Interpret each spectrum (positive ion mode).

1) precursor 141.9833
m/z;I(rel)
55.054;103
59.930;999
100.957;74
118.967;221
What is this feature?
Likely inorganic or metal-containing ion. Estimated probability 0.80. RT = 909 s

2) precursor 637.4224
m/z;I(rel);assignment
81.070;260;C6H9+
82.073;55;
85.065;67;C5H9O+
95.086;261;C7H11+
96.089;57;
98.060;372;C5H8NO+
109.101;58;C8H13+
147.117;82;C11H15+
165.128;60;C11H17O+
235.060;999;C12H11O5+
306.134;665;C16H20NO5+
330.279;61;C22H36NO+
332.294;558;C22H38NO+
496.406;284;C37H52+•
Annotation?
Ion formula probably C38H57N2O6+. Estimated probability 0.57. RT = 908 s

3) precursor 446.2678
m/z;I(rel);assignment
70.065;66;C4H8N+
72.081;999;C4H10N+
135.044;46;C8H7O2+
155.011;109;
287.805;52;
446.267;274;C27H37NNaO3+ (precursor)
Annotation?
C27H37NNaO3+; most likely C27H37NO3 as [M+Na]+. No structure assigned. This ion alone may not settle the call. Estimated probability 0.87. RT = 909 s

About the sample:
Source: Piper
Instrument: Orbitrap ID-X
Preparation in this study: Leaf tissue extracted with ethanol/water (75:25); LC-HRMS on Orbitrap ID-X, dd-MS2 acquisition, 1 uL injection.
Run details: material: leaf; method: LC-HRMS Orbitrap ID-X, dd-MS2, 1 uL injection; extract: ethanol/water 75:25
Title: Piper Plants LC-HRMS Screening
